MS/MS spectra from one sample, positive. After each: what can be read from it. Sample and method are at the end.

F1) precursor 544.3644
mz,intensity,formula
175.145,5,
338.255,5,C22H35NaO+•
413.265,11,C24H38NaO4+
429.227,8,
430.290,6,
465.252,5,
505.189,5,
511.300,7,
526.349,8,C30H49NNaO5+ loss of H2O
541.399,5,
544.359,100,C30H51NNaO6+ (precursor)
Result: Best ion formula, uncertain: C30H51NNaO6+. Class: Steroids and steroid derivatives. Eluted at 5.5 min.
Ranked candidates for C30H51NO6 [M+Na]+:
- 22% Leucocholic acid, CC(C)CC(NC(=O)CCC(C)C1CCC2C3C(O)CC4CC(O)CCC4(C)C3CC(O)C12C)C(=O)O
- 78% none of these

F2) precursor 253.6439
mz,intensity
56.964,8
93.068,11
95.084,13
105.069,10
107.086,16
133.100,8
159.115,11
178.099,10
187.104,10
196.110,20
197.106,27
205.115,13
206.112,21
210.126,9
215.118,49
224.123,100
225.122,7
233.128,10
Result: No confident match or formula. Eluted at 5.6 min.

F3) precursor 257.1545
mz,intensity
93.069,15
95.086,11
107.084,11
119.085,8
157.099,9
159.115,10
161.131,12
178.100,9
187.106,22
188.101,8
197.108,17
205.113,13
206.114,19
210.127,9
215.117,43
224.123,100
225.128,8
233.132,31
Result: By mass alone: 119.085 C9H11+, 107.084 C8H11+, 95.086 C7H11+, 93.069 C7H9+. Eluted at 5.6 min.

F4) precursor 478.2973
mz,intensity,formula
95.085,4,
98.104,4,
105.071,5,
180.112,4,
187.143,3,
306.277,100,C20H36NO+
307.281,37,
308.251,5,
337.274,6,
378.236,4,
413.240,6,C22H38O5P+ loss of CH7NO2
414.244,3,
431.249,11,
432.248,5,C21H39NO6P+ loss of C2H6O
449.263,10,C22H42O7P+ loss of CH3N
475.309,4,
Result: [M+H]+ of C23H44NO7P; a weak lead is GP-NAE 18:2, CCCCCC=CCC=CCCCCCCCC(=O)NCCOP(=O)(O)OCC(O)CO or something close to it. Class: Glycerophospholipids. Eluted at 6.1 min.
Ranked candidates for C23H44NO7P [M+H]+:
- 63% GP-NAE 18:2, CCCCCC=CCC=CCCCCCCCC(=O)NCCOP(=O)(O)OCC(O)CO
- 37% none of these

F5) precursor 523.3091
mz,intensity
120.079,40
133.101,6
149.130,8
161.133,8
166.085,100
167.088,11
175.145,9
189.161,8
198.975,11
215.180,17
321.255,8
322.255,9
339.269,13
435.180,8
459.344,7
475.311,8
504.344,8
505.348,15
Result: By mass alone: 133.101 C10H13+, 120.079 C8H10N+. Commonly read as 120.079 (phenylalanine immonium), though other structures fit. Eluted at 6.1 min.

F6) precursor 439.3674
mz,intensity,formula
69.069,5,C5H9+
70.064,28,C4H8N+
72.081,5,
93.067,5,
95.082,10,
112.086,19,C5H10N3+
114.103,15,
115.084,10,
116.070,27,C5H10NO2+
121.099,6,C9H13+
122.105,6,
133.094,6,
158.092,52,C6H12N3O2+
159.095,7,
175.118,35,C6H15N4O2+
380.315,24,C23H42NO3+ loss of CH5N3
422.339,16,
439.363,100,C24H47N4O3+ (precursor)
Result: Tentatively the lipid FA 18:1 amide of arginine (C24H46N4O3, [M+H]+). Eluted at 6.4 min.

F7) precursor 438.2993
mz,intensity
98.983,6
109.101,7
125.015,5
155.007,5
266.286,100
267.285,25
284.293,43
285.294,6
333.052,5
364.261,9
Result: Best ion formula, uncertain: C21H45NO6P+. This ion alone may not settle the call. Eluted at 6.6 min.

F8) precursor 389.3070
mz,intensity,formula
95.084,72,C7H11+
105.068,58,C8H9+
107.085,66,C8H11+
119.085,53,C9H11+
121.100,100,C9H13+
133.101,95,C10H13+
135.116,85,C10H15+
145.099,50,
147.116,83,C11H15+
149.132,64,C11H17+
159.116,51,C12H15+
161.132,85,C12H17+
163.111,49,C11H15O+
163.147,62,C12H19+
175.147,59,C13H19+
201.163,88,C15H21+
215.178,65,C16H23+
371.295,100,
Result: Ion formula C25H41O3+; adduct and structure open. Eluted at 6.9 min.

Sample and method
Source: Homo sapiens
Instrument: maXis
Preparation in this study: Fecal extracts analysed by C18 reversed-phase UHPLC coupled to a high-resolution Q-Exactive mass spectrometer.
Material: feces
Clinical group: Crohn's disease
Data set: IBD Severity Part 2 Human Samples
